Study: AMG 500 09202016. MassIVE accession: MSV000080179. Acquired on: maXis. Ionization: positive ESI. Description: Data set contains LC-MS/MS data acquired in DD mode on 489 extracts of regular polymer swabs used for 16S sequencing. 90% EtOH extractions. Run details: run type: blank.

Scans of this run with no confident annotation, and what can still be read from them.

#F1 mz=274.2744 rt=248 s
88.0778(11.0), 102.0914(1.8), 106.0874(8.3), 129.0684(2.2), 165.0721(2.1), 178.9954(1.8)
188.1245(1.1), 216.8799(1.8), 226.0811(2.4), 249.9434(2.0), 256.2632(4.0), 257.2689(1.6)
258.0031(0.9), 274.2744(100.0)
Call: The ion is C16H36NO2+. This scan alone may not settle the call.

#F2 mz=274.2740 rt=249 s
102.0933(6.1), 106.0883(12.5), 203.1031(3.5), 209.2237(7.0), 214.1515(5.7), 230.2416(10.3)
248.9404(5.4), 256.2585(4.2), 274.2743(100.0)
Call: The ion is C16H36NO2+.

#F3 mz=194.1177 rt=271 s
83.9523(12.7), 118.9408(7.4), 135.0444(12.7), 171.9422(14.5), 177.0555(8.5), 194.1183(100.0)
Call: The ion is C11H16NO2+.

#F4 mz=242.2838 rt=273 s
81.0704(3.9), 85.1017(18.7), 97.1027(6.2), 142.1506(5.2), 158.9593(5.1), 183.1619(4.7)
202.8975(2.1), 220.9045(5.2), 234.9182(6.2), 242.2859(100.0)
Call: Unknown.

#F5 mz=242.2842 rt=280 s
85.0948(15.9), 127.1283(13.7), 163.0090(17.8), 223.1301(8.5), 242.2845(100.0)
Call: The ion is C16H36N+.

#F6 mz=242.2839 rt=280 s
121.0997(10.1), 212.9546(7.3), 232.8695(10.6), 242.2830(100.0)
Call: The ion is C16H36N+. This scan alone may not settle the call.

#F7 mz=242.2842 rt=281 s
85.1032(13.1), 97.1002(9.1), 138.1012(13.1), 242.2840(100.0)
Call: The ion is C16H36N+.

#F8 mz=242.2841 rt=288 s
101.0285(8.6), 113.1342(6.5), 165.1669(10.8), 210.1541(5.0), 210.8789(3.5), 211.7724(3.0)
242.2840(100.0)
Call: The ion is C16H36N+.

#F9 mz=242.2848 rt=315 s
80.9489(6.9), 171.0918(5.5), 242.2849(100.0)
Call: Ion formula probably C16H36N+. This scan alone may not settle the call.

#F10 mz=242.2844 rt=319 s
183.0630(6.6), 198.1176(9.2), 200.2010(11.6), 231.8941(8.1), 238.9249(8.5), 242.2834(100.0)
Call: The ion is C16H36N+.

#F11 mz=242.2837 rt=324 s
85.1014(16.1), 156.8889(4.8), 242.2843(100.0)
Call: The ion is C16H36N+. Class: Organonitrogen compounds. This scan alone may not settle the call. Confidence 0.93.
Annotated peaks: 85.1014 = C6H13+ (loss of C10H23N); 242.2843 = C16H36N+ precursor

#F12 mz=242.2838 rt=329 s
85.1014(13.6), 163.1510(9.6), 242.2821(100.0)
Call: The ion is C16H36N+. Class: Organonitrogen compounds. This scan alone may not settle the call. Confidence 0.97.
Annotated peaks: 85.1014 = C6H13+ (loss of C10H23N); 242.2821 = C16H36N+ precursor

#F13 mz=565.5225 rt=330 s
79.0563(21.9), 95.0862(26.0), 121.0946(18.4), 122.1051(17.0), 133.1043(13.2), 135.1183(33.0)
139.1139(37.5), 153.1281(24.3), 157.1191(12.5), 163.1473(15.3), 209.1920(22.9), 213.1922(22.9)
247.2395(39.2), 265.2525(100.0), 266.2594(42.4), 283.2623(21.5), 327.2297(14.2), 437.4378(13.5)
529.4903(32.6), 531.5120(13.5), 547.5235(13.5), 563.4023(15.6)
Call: Ion formula probably C36H69O4+.

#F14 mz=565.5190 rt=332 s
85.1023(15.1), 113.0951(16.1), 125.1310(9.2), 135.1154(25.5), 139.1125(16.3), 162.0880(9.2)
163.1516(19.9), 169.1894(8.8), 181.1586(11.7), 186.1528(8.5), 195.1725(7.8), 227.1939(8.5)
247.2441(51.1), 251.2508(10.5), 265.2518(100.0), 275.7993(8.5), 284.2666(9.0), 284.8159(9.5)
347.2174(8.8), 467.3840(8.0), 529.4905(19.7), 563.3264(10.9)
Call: The ion is C36H69O4+.

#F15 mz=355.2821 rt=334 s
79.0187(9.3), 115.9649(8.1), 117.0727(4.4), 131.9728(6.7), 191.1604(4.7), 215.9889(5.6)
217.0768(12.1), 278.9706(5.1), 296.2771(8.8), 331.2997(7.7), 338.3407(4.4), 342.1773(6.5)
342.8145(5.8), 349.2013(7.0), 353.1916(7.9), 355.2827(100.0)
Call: Ion formula probably C21H39O4+. This scan alone may not settle the call.

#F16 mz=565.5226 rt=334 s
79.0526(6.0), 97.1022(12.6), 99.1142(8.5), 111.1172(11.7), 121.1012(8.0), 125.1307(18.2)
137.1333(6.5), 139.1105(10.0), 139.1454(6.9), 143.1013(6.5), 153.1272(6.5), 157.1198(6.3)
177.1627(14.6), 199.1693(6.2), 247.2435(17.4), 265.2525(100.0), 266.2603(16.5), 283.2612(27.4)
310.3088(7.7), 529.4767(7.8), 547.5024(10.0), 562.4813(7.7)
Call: The ion is C36H69O4+. Class: Fatty Acyls. This scan alone may not settle the call. Confidence 0.95.
Annotated peaks: 111.1172 = C8H15+; 121.1012 = C9H13+; 137.1333 = C10H17+; 139.1105 = C9H15O+; 153.1272 = C10H17O+; 177.1627 = C13H21+; 199.1693 = C12H23O2+; 265.2525 = C18H33O+; 283.2612 = C18H35O2+

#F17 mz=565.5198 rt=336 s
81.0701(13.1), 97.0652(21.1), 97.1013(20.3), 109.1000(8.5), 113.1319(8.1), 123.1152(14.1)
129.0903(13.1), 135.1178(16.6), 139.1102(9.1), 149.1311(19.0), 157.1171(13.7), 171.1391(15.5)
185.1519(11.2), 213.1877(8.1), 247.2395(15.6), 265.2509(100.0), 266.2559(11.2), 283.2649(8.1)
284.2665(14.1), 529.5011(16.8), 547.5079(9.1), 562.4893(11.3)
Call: The ion is C36H69O4+. This scan alone may not settle the call. Confidence 0.96.
Annotated peaks: 81.0701 = C6H9+; 97.0652 = C6H9O+; 97.1013 = C7H13+; 109.1000 = C8H13+; 113.1319 = C8H17+; 129.0903 = C7H13O2+; 265.2509 = C18H33O+; 547.5079 = C36H67O3+ (loss of H2O)

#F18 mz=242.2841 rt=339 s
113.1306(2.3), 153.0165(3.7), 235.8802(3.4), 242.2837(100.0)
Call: The ion is C16H36N+. This scan alone may not settle the call.

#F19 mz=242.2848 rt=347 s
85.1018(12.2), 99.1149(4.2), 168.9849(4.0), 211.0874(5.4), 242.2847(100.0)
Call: The ion is C16H36N+.

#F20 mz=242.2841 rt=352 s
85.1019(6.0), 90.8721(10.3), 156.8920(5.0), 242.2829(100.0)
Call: The ion is C16H36N+.

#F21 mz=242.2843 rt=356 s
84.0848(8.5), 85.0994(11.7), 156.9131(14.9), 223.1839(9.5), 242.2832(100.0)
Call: The ion is C16H36N+. This scan alone may not settle the call.

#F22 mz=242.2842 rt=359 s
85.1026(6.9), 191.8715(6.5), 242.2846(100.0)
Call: The ion is C16H36N+. This scan alone may not settle the call.
